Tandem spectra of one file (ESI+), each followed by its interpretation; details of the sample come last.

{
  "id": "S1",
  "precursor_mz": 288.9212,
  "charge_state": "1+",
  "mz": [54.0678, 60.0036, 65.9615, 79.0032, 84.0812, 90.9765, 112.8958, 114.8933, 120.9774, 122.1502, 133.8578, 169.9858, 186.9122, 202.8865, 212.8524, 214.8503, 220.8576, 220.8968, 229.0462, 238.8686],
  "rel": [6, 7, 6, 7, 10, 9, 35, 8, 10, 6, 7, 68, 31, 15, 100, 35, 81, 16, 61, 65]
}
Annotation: Likely inorganic or metal-containing ion. RT = 0.2 min

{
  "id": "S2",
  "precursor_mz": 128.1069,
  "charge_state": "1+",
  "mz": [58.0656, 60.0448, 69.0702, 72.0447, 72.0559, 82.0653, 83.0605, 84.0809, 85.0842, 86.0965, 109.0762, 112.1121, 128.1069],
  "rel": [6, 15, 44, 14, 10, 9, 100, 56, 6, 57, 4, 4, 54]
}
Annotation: The ion is C7H14NO+. RT = 0.3 min.
Peaks: 128.1069 = C7H14NO+ precursor | 86.0965 = C5H12N+ (C2H2O lost) | 84.0809 = C5H10N+ (C2H4O lost) | 82.0653 = C5H8N+ (C2H6O lost) | 72.0447 = C3H6NO+ (C4H8 lost) | 69.0702 = C5H9+ (C2H5NO lost) | 60.0448 = C2H6NO+ (C5H8 lost) | 58.0656 = C3H8N+ (C4H6O lost)

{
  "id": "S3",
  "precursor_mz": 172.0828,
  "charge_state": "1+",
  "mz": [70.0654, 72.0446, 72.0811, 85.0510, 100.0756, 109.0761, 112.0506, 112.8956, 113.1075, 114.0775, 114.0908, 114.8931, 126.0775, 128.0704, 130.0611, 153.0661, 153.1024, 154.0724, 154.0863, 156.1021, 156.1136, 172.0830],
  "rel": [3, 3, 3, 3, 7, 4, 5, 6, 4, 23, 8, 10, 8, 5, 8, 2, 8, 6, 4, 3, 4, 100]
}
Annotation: Tentative composition C5H10N5O2+. RT = 0.3 min.
Peaks: 172.0830 = C5H10N5O2+ precursor | 154.0724 = C5H8N5O+ (H2O lost) | 130.0611 = C4H8N3O2+ (CH2N2 lost) | 112.0506 = C4H6N3O+ (CH4N2O lost) | 72.0446 = C3H6NO+

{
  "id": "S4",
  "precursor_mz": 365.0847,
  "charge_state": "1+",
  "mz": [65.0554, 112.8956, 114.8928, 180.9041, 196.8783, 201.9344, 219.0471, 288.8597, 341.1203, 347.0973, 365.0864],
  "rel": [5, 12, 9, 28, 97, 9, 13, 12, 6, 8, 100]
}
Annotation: Tentative composition C15H18NaO9+. A better scan would help confirm this. RT = 0.3 min

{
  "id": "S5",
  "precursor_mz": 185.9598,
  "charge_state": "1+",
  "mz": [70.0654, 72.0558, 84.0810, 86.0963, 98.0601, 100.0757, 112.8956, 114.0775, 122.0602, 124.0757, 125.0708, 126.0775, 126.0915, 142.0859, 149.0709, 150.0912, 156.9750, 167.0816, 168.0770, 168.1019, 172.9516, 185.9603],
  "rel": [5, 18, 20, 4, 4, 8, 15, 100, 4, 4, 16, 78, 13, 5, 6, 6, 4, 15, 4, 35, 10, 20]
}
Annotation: No confident formula. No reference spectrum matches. RT = 0.3 min

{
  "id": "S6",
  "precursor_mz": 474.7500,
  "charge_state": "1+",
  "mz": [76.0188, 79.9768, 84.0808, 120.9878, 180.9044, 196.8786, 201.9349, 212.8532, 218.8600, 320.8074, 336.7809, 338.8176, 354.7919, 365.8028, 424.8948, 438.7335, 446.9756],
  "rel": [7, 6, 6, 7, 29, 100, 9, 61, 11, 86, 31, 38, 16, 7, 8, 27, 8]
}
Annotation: Likely inorganic or metal-containing ion. RT = 0.3 min

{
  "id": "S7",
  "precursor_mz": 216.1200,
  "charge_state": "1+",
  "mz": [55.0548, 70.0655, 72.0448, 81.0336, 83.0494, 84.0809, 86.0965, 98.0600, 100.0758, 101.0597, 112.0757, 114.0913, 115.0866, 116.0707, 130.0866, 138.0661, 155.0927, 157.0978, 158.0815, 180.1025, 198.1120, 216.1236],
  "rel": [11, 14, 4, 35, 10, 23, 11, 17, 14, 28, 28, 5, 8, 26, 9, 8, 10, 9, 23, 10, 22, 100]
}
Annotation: Fragments with one fitting formula: 155.0927 C6H11N4O+, 86.0965 C5H12N+. No confident formula. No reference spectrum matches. RT = 0.3 min

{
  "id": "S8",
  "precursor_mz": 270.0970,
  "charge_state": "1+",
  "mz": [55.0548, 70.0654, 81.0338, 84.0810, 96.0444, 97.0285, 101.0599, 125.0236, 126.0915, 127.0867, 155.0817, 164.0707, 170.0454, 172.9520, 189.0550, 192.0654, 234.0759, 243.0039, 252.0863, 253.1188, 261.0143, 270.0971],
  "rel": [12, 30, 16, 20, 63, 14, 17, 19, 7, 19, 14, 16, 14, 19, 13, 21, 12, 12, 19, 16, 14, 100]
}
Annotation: Tentative composition C12H16NO6+. RT = 0.4 min.
Peaks: 270.0971 = C12H16NO6+ precursor | 252.0863 = C12H14NO5+ (H2O lost) | 234.0759 = C12H12NO4+ (2 H2O lost) | 192.0654 = C10H10NO3+ (C2H6O3 lost) | 189.0550 = C11H9O3+ (CH7NO3 lost) | 170.0454 = C7H8NO4+ | 164.0707 = C9H10NO2+ | 126.0915 = C7H12NO+ | 125.0236 = C6H5O3+ | 101.0599 = C5H9O2+ | 97.0285 = C5H5O2+ | 96.0444 = C5H6NO+ | 84.0810 = C5H10N+ | 81.0338 = C5H5O+ | 70.0654 = C4H8N+ | 55.0548 = C4H7+

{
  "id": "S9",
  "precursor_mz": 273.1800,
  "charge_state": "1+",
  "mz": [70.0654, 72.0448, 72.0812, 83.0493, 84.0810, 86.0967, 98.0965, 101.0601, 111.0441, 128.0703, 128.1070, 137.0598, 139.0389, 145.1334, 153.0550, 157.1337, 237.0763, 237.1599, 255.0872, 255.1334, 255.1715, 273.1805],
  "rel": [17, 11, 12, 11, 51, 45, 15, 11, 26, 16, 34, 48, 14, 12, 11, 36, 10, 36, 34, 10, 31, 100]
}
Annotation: Mass differences fit 2 H2O to 237.1599. Ranked ion formulas (unconfirmed): C13H25N2O4+, score 0.75. Top candidate: [M+H]+ of C13H24N2O4. Under C13H25N2O4+: fragment formulas: 237.1599 C13H21N2O2+, 157.1337 C8H17N2O+, 145.1334 C7H17N2O+, 139.0389 C7H7O3+, 137.0598 C8H9O2+, 128.1070 C7H14NO+, 128.0703 C6H10NO2+, 111.0441 C6H7O2+, 101.0601 C5H9O2+, 98.0965 C6H12N+, 86.0967 C5H12N+, 84.0810 C5H10N+, 83.0493 C5H7O+, 72.0812 C4H10N+, 72.0448 C3H6NO+, 70.0654 C4H8N+. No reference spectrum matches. RT = 0.4 min

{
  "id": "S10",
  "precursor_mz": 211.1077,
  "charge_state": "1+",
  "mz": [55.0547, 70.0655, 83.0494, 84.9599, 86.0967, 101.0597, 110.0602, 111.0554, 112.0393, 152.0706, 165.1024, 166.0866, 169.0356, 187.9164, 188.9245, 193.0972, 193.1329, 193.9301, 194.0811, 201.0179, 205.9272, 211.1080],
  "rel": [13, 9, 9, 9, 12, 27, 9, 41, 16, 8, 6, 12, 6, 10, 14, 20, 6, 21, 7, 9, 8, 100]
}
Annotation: Likely formula C10H14N2O3 ([M+H]+, ion C10H15N2O3+). RT = 0.4 min.
Peaks: 211.1080 = C10H15N2O3+ precursor | 194.0811 = C10H12NO3+ (NH3 lost) | 193.0972 = C10H13N2O2+ (H2O lost) | 166.0866 = C9H12NO2+ (CH3NO lost) | 165.1024 = C9H13N2O+ (CH2O2 lost) | 152.0706 = C8H10NO2+ (C2H5NO lost) | 112.0393 = C5H6NO2+ (C5H9NO lost) | 111.0554 = C5H7N2O+ | 110.0602 = C6H8NO+ | 101.0597 = C5H9O2+ | 86.0967 = C5H12N+ | 83.0494 = C5H7O+ | 70.0655 = C4H8N+ | 55.0547 = C4H7+

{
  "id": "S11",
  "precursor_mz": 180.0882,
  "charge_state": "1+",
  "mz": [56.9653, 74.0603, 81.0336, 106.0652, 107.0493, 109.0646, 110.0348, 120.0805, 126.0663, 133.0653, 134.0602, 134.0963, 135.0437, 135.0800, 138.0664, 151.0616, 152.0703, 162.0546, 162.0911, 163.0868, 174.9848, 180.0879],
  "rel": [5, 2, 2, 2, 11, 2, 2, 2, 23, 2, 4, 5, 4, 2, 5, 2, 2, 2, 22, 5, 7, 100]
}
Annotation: Tentative composition C7H10N5O+. RT = 0.4 min

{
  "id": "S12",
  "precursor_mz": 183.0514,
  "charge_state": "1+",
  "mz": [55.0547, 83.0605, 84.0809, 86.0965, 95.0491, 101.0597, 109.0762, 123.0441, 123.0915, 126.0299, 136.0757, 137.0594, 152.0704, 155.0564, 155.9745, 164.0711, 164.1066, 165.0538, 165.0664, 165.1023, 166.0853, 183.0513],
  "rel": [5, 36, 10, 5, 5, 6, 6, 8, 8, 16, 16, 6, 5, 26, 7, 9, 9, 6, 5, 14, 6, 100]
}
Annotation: Likely formula C6H6N4O3 ([M+H]+, ion C6H7N4O3+). RT = 0.4 min

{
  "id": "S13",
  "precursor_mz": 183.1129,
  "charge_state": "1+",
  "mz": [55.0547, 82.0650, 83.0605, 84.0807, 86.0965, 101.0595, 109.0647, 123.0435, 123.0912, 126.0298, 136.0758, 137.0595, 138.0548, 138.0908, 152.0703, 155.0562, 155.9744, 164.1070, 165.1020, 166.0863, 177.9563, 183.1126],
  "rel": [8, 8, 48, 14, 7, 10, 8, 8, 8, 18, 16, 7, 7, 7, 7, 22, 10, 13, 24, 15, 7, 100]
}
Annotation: Likely formula C9H14N2O2 ([M+H]+, ion C9H15N2O2+). RT = 0.4 min.
Peaks: 183.1126 = C9H15N2O2+ precursor | 166.0863 = C9H12NO2+ (NH3 lost) | 165.1020 = C9H13N2O+ (H2O lost) | 152.0703 = C8H10NO2+ (CH5N lost) | 138.0908 = C8H12NO+ (CH3NO lost) | 138.0548 = C7H8NO2+ (C2H7N lost) | 137.0595 = C8H9O2+ (CH6N2 lost) | 136.0758 = C8H10NO+ (CH5NO lost) | 123.0912 = C7H11N2+ (C2H4O2 lost) | 123.0435 = C7H7O2+ (C2H8N2 lost) | 109.0647 = C7H9O+ (C2H6N2O lost) | 101.0595 = C5H9O2+ (C4H6N2 lost) | 86.0965 = C5H12N+ (C4H3NO2 lost) | 84.0807 = C5H10N+ (C4H5NO2 lost) | 83.0605 = C4H7N2+ | 82.0650 = C5H8N+ | 55.0547 = C4H7+

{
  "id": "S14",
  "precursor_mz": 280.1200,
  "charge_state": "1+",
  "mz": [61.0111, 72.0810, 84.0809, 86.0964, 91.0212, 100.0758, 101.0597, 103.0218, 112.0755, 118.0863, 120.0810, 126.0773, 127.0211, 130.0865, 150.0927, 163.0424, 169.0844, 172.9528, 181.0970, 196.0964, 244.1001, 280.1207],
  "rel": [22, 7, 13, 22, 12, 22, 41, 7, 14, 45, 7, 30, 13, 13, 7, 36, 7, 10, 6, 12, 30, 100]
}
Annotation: Tentative composition C11H22NO5S+. RT = 0.4 min.
Peaks: 280.1207 = C11H22NO5S+ precursor | 244.1001 = C11H18NO3S+ (2 H2O lost) | 196.0964 = C10H14NO3+ (CH8O2S lost) | 163.0424 = C6H11O3S+ | 130.0865 = C6H12NO2+ | 127.0211 = C6H7OS+ | 120.0810 = C8H10N+ | 118.0863 = C5H12NO2+ | 112.0755 = C6H10NO+ | 103.0218 = C4H7OS+ | 101.0597 = C5H9O2+ | 100.0758 = C5H10NO+ | 91.0212 = C3H7OS+ | 86.0964 = C5H12N+ | 84.0809 = C5H10N+ | 72.0810 = C4H10N+ | 61.0111 = C2H5S+

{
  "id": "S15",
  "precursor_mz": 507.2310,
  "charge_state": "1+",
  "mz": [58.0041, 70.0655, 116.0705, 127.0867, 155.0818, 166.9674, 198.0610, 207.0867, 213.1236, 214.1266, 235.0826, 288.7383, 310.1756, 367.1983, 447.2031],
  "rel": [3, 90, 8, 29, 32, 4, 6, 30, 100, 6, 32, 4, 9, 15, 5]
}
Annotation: Fragments with one fitting formula: 155.0818 C7H11N2O2+, 127.0867 C6H11N2O+, 116.0705 C5H10NO2+, 70.0655 C4H8N+. No confident formula. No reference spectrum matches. RT = 0.4 min

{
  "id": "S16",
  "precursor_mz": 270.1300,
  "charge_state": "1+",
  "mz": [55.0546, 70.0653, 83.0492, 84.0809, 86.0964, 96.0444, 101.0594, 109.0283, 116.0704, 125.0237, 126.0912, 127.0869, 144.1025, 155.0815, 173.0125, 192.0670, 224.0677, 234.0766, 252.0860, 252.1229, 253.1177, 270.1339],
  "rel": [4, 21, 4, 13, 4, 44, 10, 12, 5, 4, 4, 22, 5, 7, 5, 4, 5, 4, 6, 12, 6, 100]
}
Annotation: Ranked ion formulas (unconfirmed): C8H20N3O7+, score 0.61. Top candidate: [M+H]+ of C8H19N3O7. Under C8H20N3O7+: fragments: 155.0815 C7H11N2O2+, 144.1025 C7H14NO2+, 127.0869 C6H11N2O+, 126.0912 C7H12NO+, 125.0237 C6H5O3+, 116.0704 C5H10NO2+, 109.0283 C6H5O2+, 101.0594 C5H9O2+, 96.0444 C5H6NO+, 86.0964 C5H12N+, 84.0809 C5H10N+, 83.0492 C5H7O+, 70.0653 C4H8N+, 55.0546 C4H7+. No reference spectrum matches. RT = 0.5 min

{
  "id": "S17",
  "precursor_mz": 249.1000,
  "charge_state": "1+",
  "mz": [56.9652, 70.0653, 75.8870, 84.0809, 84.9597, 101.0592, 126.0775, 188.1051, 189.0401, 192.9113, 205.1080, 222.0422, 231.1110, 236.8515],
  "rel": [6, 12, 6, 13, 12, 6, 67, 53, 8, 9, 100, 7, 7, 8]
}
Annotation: Fragments with one fitting formula: 84.0809 C5H10N+, 70.0653 C4H8N+. No confident formula. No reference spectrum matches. RT = 0.5 min

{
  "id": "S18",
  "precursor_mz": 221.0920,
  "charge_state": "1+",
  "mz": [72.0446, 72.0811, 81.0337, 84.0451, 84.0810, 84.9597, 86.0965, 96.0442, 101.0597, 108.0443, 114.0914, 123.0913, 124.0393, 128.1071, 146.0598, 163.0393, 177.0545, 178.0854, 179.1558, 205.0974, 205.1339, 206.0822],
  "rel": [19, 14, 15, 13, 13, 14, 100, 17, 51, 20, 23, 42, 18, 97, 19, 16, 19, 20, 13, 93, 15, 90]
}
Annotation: Tentative composition C11H13N2O3+. RT = 0.5 min

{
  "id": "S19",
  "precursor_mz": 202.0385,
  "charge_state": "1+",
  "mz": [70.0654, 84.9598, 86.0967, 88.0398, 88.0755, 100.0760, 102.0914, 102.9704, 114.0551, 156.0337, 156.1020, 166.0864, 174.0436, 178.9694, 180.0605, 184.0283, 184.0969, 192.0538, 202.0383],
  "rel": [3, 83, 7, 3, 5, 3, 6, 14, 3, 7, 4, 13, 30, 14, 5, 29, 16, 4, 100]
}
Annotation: Likely calcium adduct ion: CaC6H12NO4+. RT = 0.5 min

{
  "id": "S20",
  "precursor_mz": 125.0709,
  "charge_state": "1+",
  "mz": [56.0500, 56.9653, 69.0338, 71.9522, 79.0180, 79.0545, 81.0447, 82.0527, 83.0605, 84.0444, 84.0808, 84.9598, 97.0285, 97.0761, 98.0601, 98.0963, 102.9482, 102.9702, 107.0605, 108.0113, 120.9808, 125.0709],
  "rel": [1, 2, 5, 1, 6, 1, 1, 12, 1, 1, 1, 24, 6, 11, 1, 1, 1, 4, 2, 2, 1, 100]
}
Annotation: Likely formula C6H8N2O ([M+H]+, ion C6H9N2O+). RT = 0.5 min.
Peaks: 125.0709 = C6H9N2O+ precursor | 107.0605 = C6H7N2+ (H2O lost) | 98.0601 = C5H8NO+ (HCN lost) | 97.0761 = C5H9N2+ (CO lost) | 84.0444 = C4H6NO+ (C2H3N lost) | 83.0605 = C4H7N2+ (C2H2O lost) | 81.0447 = C4H5N2+ (C2H4O lost) | 79.0180 = C5H3O+ (CH6N2 lost) | 69.0338 = C4H5O+ (C2H4N2 lost) | 56.0500 = C3H6N+ (C3H3NO lost)

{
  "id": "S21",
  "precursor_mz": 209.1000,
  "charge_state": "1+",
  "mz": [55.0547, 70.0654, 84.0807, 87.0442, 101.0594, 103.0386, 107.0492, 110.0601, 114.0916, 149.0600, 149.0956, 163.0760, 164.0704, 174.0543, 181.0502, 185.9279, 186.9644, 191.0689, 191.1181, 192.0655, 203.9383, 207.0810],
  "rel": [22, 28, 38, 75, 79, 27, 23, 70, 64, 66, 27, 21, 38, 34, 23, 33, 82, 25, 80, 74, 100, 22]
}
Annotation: Fragments with one fitting formula: 114.0916 C6H12NO+, 110.0601 C6H8NO+, 107.0492 C7H7O+, 103.0386 C4H7O3+, 101.0594 C5H9O2+, 84.0807 C5H10N+, 70.0654 C4H8N+, 55.0547 C4H7+. No confident formula. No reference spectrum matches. RT = 0.5 min

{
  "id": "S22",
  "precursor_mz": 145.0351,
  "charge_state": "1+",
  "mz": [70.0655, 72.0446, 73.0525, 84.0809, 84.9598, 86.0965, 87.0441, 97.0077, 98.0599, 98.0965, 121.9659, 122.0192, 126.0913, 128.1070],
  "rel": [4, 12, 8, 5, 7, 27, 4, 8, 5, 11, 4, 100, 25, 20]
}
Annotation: No confident formula. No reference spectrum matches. RT = 0.6 min

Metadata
Species: Homo sapiens
Instrument: Q Exactive
Extract: 80% methanol
Material: saliva
Time: waking
Study: SEED - Saliva Dataset
Repository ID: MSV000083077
